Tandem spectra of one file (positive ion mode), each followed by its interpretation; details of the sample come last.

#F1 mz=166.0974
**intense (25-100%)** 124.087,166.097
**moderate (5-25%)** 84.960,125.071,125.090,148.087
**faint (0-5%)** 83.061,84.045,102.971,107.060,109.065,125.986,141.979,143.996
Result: Likely formula C8H11N3O ([M+H]+, ion C8H12N3O+). Estimated probability 0.86. Retention 9.1 min.
Ranked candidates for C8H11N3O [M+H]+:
- 8% N-(2,4-diaminophenyl)acetamide, CC(=O)Nc1ccc(N)cc1N
- 5% CC(=O)Nc1cnc(C)nc1C (in silico)
- 3% N-(2,5-dimethylpyrimidin-4-yl)acetamide, CC(=O)Nc1nc(C)ncc1C (in silico)
- 84% none of these
Peak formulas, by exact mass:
- 124.087 = C6H10N3+
- 125.071 = C6H9N2O+
- 148.087 = C8H10N3+
- 166.097 = C8H12N3O+ precursor

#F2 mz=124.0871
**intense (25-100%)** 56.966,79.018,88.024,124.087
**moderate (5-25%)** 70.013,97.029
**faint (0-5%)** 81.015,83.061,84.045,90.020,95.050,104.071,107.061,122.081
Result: Tentative composition C6H10N3+. May be an in-source fragment. Much of the strong signal is not assigned to this ion. Retention 8.9 min.

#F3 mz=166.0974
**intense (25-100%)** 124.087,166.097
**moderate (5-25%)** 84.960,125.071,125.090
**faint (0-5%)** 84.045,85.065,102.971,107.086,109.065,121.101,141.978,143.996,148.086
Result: Likely formula C8H11N3O ([M+H]+, ion C8H12N3O+). Estimated probability 0.85. Retention 9.0 min.
Ranked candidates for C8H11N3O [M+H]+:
- 8% N-(2,4-diaminophenyl)acetamide, CC(=O)Nc1ccc(N)cc1N
- 5% CC(=O)Nc1cnc(C)nc1C (in silico)
- 3% N-(2,5-dimethylpyrimidin-4-yl)acetamide, CC(=O)Nc1nc(C)ncc1C (in silico)
- 84% none of these
Peak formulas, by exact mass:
- 124.087 = C6H10N3+
- 125.071 = C6H9N2O+
- 148.086 = C8H10N3+
- 166.097 = C8H12N3O+ precursor

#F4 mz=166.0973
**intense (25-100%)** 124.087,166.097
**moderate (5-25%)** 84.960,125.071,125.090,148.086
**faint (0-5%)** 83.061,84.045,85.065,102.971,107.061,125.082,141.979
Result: Likely formula C8H11N3O ([M+H]+, ion C8H12N3O+). Estimated probability 0.86. Retention 9.1 min.
Ranked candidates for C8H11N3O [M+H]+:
- 8% N-(2,4-diaminophenyl)acetamide, CC(=O)Nc1ccc(N)cc1N
- 5% CC(=O)Nc1cnc(C)nc1C (in silico)
- 3% N-(2,5-dimethylpyrimidin-4-yl)acetamide, CC(=O)Nc1nc(C)ncc1C (in silico)
- 84% none of these
Peak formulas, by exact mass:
- 124.087 = C6H10N3+
- 125.071 = C6H9N2O+
- 148.086 = C8H10N3+
- 166.097 = C8H12N3O+ precursor

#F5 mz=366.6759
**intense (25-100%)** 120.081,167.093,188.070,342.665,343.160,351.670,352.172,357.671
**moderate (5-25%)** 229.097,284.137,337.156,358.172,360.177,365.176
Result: Low-mass fragments fit 120.081 C8H10N+. Often a marker: 120.081 (phenylalanine immonium); isomers are possible. Retention 9.1 min.

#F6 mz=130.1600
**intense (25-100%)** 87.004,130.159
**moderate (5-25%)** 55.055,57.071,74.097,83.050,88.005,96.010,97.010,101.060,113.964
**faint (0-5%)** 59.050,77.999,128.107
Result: Tentative composition C8H20N+. Retention 9.0 min.

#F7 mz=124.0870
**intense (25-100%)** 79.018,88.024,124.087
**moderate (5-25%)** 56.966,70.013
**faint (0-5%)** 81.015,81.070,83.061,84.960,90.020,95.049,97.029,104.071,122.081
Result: Composition C6H10N3+; not identified further. May be an in-source fragment. Much of the strong signal is not assigned to this ion. Retention 9.1 min.

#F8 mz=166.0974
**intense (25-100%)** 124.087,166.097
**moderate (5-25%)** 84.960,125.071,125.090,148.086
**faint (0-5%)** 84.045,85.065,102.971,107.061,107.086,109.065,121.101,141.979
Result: Likely formula C8H11N3O ([M+H]+, ion C8H12N3O+). Estimated probability 0.85. Retention 9.0 min.
Ranked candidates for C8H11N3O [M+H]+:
- 8% N-(2,4-diaminophenyl)acetamide, CC(=O)Nc1ccc(N)cc1N
- 5% CC(=O)Nc1cnc(C)nc1C (in silico)
- 3% N-(2,5-dimethylpyrimidin-4-yl)acetamide, CC(=O)Nc1nc(C)ncc1C (in silico)
- 84% none of these
Peak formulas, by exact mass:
- 124.087 = C6H10N3+
- 125.071 = C6H9N2O+
- 148.086 = C8H10N3+
- 166.097 = C8H12N3O+ precursor

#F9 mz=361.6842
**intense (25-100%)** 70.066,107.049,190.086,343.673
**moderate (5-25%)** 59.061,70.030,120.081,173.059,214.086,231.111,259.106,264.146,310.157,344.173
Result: Low-mass fragments fit 120.081 C8H10N+, 107.049 C7H7O+, 70.066 C4H8N+, 70.030 C3H4NO+, 59.061 C2H7N2+. Often a marker: 70.066 (proline immonium); isomers are possible. Retention 9.0 min.

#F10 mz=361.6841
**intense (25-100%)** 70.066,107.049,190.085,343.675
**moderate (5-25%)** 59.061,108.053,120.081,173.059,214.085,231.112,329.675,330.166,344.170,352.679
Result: Precursor loses H2O to 343.675. Low-mass fragments fit 120.081 C8H10N+, 107.049 C7H7O+, 70.066 C4H8N+, 59.061 C2H7N2+. Often a marker: 70.066 (proline immonium); isomers are possible. Retention 9.0 min.

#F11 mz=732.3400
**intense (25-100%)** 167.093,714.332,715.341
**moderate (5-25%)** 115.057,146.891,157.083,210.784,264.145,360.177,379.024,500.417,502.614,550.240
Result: Precursor loses H2O to 714.332. Candidate ion formulas, none certain: C32H55NNaO16+ (score 0.63, explains 76%). Top candidate: [M+Na]+ of C32H55NO16. Under C32H55NNaO16+: main product ions: 714.332 C32H53NNaO15+, 360.177 C27H22N+, 264.145 C11H22NO6+, 167.093 C6H15O5+, 157.083 C6H14NaO3+. Retention 9.0 min.

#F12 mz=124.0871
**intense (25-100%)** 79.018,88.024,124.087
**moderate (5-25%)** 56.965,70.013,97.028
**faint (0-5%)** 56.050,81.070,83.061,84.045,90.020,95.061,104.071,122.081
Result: Composition C6H10N3+; not identified further. May be an in-source fragment. Much of the strong signal is not assigned to this ion. Retention 9.1 min.

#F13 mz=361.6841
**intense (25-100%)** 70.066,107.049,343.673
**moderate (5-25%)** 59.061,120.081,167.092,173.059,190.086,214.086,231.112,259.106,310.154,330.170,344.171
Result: Low-mass fragments fit 120.081 C8H10N+, 107.049 C7H7O+, 70.066 C4H8N+, 59.061 C2H7N2+. Often a marker: 70.066 (proline immonium); isomers are possible. Retention 9.0 min.

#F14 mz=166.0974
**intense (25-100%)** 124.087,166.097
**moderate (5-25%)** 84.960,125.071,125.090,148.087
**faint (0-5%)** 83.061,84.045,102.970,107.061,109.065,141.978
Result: Likely formula C8H11N3O ([M+H]+, ion C8H12N3O+). Estimated probability 0.86. Retention 9.0 min.
Ranked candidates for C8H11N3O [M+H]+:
- 8% N-(2,4-diaminophenyl)acetamide, CC(=O)Nc1ccc(N)cc1N
- 5% CC(=O)Nc1cnc(C)nc1C (in silico)
- 3% N-(2,5-dimethylpyrimidin-4-yl)acetamide, CC(=O)Nc1nc(C)ncc1C (in silico)
- 84% none of these
Peak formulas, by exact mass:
- 124.087 = C6H10N3+
- 125.071 = C6H9N2O+
- 148.087 = C8H10N3+
- 166.097 = C8H12N3O+ precursor

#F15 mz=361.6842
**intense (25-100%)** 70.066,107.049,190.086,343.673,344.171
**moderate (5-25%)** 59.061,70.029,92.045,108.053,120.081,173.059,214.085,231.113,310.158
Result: Low-mass fragments fit 120.081 C8H10N+, 107.049 C7H7O+, 70.066 C4H8N+, 70.029 C3H4NO+, 59.061 C2H7N2+. Often a marker: 70.066 (proline immonium); isomers are possible. Retention 9.0 min.

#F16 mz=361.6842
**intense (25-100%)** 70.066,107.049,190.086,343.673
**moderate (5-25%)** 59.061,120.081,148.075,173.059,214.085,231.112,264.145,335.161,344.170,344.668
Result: Low-mass fragments fit 120.081 C8H10N+, 107.049 C7H7O+, 70.066 C4H8N+, 59.061 C2H7N2+. Often a marker: 70.066 (proline immonium); isomers are possible. Retention 9.1 min.

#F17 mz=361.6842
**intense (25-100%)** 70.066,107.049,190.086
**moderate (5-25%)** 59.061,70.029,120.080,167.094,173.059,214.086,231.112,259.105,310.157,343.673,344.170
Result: Low-mass fragments fit 120.080 C8H10N+, 107.049 C7H7O+, 70.066 C4H8N+, 70.029 C3H4NO+, 59.061 C2H7N2+. Often a marker: 70.066 (proline immonium); isomers are possible. Retention 9.0 min.

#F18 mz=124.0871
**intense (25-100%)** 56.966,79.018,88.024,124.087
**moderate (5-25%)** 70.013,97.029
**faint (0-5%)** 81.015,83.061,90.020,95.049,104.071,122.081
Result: Composition C6H10N3+; not identified further. May be an in-source fragment. Much of the strong signal is not assigned to this ion. Retention 9.0 min.

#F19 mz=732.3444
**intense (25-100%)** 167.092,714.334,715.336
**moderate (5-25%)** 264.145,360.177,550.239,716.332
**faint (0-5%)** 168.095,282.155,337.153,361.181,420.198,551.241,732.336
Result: Likely formula C36H45N9O8 ([M+H]+, ion C36H46N9O8+). Retention 8.9 min.

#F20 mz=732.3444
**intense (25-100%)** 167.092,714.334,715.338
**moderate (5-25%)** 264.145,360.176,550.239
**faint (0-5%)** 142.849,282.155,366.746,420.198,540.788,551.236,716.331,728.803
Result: Likely formula C36H45N9O8 ([M+H]+, ion C36H46N9O8+). Likely class: Carboxylic acids and derivatives. Estimated probability 0.80. Retention 8.9 min.
Ranked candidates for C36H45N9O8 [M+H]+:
- 46% NC1=NC(=O)C2(O)C(NC(=O)C3CCCN3C(=O)C(CNC(=O)CC3NC(Cc4ccccc4)C(=O)NC3Cc3ccc(O)cc3)NC=O)CCCN12
- 9% NC1=NC(=O)C2(O)C(NC(=O)C3CCCN3C(=O)C(CNC(=O)C(N)Cc3ccccc3)(NC=O)C(=O)C=CC(N)Cc3ccc(O)cc3)CCCN12
- 7% NC1=NC(=O)C2(O)C(NC(=O)C3CCCN3C(=O)C(CNC(=O)C=CC(Cc3ccc(O)cc3)NC(=O)C(N)Cc3ccccc3)NC=O)CCCN12
- 3% cyclotheonamide A, N=C(N)NCCCC1NC(=O)C2CCCN2C(=O)C(NC=O)CNC(=O)C=CC(Cc2ccc(O)cc2)NC(=O)C(Cc2ccccc2)NC(=O)C1=O
- 35% none of these
Peak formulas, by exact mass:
- 550.239 = C22H32N9O8+
- 714.334 = C36H44N9O7+

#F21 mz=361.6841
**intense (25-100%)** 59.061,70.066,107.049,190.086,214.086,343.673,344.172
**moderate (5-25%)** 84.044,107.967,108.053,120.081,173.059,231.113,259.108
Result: Low-mass fragments fit 120.081 C8H10N+, 107.049 C7H7O+, 84.044 C4H6NO+, 70.066 C4H8N+, 59.061 C2H7N2+. Often a marker: 70.066 (proline immonium); isomers are possible. Retention 9.1 min.

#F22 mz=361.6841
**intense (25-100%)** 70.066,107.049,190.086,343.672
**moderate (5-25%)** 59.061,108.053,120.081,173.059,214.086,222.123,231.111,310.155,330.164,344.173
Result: Low-mass fragments fit 120.081 C8H10N+, 107.049 C7H7O+, 70.066 C4H8N+, 59.061 C2H7N2+. Often a marker: 70.066 (proline immonium); isomers are possible. Retention 9.1 min.

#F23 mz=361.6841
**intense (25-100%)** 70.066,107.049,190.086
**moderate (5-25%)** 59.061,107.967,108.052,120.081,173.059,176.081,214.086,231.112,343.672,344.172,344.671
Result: Low-mass fragments fit 120.081 C8H10N+, 107.049 C7H7O+, 70.066 C4H8N+, 59.061 C2H7N2+. Often a marker: 70.066 (proline immonium); isomers are possible. Retention 9.1 min.

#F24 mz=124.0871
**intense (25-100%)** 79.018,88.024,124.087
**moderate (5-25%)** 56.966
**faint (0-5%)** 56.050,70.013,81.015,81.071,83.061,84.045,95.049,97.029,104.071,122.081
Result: Composition C6H10N3+; not identified further. May be an in-source fragment. Much of the strong signal is not assigned to this ion. Retention 9.0 min.

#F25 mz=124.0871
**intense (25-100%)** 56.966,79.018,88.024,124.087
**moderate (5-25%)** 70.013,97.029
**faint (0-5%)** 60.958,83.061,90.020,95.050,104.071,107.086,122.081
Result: Tentative composition C6H10N3+. May be an in-source fragment. Much of the strong signal is not assigned to this ion. Retention 8.9 min.

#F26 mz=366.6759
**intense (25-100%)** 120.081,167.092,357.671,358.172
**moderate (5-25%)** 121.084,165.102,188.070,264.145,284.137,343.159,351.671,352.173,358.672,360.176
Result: Low-mass fragments fit 120.081 C8H10N+. Often a marker: 120.081 (phenylalanine immonium); isomers are possible. Retention 9.0 min.

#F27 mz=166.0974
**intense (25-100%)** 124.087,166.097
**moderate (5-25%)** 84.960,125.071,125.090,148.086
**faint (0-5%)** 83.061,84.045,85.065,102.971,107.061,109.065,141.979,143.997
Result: Likely formula C8H11N3O ([M+H]+, ion C8H12N3O+). Estimated probability 0.86. Retention 9.0 min.
Ranked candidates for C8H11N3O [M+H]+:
- 8% N-(2,4-diaminophenyl)acetamide, CC(=O)Nc1ccc(N)cc1N
- 5% CC(=O)Nc1cnc(C)nc1C (in silico)
- 3% N-(2,5-dimethylpyrimidin-4-yl)acetamide, CC(=O)Nc1nc(C)ncc1C (in silico)
- 84% none of these
Peak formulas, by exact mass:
- 124.087 = C6H10N3+
- 125.071 = C6H9N2O+
- 148.086 = C8H10N3+
- 166.097 = C8H12N3O+ precursor

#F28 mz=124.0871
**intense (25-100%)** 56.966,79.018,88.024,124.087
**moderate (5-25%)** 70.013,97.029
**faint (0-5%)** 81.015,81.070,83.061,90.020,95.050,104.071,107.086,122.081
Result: Tentative composition C6H10N3+. May be an in-source fragment. Much of the strong signal is not assigned to this ion. Retention 8.9 min.

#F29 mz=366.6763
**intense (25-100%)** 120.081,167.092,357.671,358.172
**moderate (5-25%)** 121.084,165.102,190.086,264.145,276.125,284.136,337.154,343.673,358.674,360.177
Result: Low-mass fragments fit 120.081 C8H10N+. Often a marker: 120.081 (phenylalanine immonium); isomers are possible. Retention 9.0 min.

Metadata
Mass spectrometer: Q Exactive
Preparation in this study: Purified compounds analysed on a Q Exactive mass spectrometer.
This injection: method: Q Exactive; material: cyclotheonamide; run type: standard
Title: Theonella swinhoei standards
MassIVE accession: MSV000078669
